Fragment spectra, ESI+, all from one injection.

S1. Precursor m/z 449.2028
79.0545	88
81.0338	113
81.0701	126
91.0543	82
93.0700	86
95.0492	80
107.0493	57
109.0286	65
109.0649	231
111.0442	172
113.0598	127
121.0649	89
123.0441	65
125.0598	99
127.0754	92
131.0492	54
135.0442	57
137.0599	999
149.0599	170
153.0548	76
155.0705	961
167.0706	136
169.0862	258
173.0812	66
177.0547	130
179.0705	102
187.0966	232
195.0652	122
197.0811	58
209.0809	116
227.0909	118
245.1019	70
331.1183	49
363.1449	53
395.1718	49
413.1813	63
Assigned ions: 169.0862 C9H13O3+, 155.0705 C8H11O3+, 137.0599 C8H9O2+. Likely formula C20H32O11 ([M+H]+, ion C20H33O11+). Estimated probability 0.75. It comes off at 284 s.

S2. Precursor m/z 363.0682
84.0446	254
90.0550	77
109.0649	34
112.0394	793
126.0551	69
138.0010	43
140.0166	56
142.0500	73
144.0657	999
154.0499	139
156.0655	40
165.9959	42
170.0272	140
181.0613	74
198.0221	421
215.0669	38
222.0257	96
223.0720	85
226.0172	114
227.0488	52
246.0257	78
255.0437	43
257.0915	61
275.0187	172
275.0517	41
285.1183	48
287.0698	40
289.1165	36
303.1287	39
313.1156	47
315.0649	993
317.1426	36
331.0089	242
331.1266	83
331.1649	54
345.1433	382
Losses from the precursor: CH4S to 315.0649. Fragment formulas: 315.0649 C12H15N2O6S+, 144.0657 C6H10NO3+. Likely formula C13H18N2O6S2 ([M+H]+, ion C13H19N2O6S2+). Estimated probability 0.86. It comes off at 305 s.

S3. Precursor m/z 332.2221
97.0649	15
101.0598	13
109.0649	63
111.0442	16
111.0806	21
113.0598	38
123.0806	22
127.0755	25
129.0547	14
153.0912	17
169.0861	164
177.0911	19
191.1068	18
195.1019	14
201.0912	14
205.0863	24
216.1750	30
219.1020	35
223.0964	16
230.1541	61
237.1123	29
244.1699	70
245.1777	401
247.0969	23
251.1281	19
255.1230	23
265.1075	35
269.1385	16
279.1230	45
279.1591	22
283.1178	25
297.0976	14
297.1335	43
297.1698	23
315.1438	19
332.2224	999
Fragment formulas: 244.1699 C16H22NO+, 230.1541 C15H20NO+, 169.0861 C9H13O3+, 109.0649 C7H9O+. Best ion formula, uncertain: C20H30NO3+. Estimated probability 0.88. It comes off at 313 s.

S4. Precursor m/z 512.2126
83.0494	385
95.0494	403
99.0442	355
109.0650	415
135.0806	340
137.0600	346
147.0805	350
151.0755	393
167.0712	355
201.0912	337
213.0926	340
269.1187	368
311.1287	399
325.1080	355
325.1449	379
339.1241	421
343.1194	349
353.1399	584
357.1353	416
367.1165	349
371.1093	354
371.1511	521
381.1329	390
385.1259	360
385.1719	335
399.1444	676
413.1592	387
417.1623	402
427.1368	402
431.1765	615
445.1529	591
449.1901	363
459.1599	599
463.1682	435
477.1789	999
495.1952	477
Best ion formula, uncertain: C24H34NO11+. It comes off at 330 s.

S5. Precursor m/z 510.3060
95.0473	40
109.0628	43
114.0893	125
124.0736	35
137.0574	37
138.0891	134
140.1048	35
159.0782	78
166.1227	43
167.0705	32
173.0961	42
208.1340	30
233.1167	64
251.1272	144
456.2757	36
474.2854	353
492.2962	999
Losses from the precursor: H2O to 492.2962, 2 H2O to 474.2854. Likely formula C27H43NO8 ([M+H]+, ion C27H44NO8+). Estimated probability 0.78. It comes off at 335 s.

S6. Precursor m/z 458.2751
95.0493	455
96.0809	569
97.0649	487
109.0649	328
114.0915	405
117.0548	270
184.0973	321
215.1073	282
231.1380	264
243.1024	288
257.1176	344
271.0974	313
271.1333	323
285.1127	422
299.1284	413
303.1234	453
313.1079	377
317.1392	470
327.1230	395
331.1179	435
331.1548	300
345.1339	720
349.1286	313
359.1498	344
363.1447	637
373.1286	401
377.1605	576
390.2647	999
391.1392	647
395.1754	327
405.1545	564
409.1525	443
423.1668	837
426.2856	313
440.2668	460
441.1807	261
Best ion formula, uncertain: C23H40NO8+. Much of the strong signal is not assigned to this ion. It comes off at 348 s.

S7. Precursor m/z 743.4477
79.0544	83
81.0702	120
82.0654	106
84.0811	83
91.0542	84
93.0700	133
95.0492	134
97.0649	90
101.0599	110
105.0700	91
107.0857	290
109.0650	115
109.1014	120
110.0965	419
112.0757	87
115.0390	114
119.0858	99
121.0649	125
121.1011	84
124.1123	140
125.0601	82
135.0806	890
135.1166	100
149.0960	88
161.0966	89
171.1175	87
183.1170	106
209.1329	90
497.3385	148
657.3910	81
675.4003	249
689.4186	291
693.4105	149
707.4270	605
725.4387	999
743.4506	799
Losses from the precursor: H2O to 725.4387, 2 H2O to 707.4270. Best ion formula, uncertain: C41H63N2O10+. Estimated probability 0.67. It comes off at 357 s.

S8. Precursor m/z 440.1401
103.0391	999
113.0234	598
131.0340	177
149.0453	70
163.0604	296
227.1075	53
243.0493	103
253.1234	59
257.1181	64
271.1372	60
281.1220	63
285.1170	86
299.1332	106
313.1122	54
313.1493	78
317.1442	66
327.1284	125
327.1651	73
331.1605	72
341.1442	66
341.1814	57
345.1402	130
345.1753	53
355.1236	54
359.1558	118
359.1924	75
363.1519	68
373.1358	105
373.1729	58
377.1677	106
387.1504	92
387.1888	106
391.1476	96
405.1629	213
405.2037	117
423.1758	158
Ranked ion formulas (unconfirmed): C16H26NO13+ (54% of fragment height). Assuming C16H26NO13+: fragment formulas: 163.0604 C6H11O5+, 113.0234 C5H5O3+, 103.0391 C4H7O3+. It comes off at 358 s.

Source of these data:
Acquired on: Q Exactive
Study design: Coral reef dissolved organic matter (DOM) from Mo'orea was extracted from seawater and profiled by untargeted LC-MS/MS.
Method: Q Exactive LC-MS/MS, PPL extract
Run type: standard
Study: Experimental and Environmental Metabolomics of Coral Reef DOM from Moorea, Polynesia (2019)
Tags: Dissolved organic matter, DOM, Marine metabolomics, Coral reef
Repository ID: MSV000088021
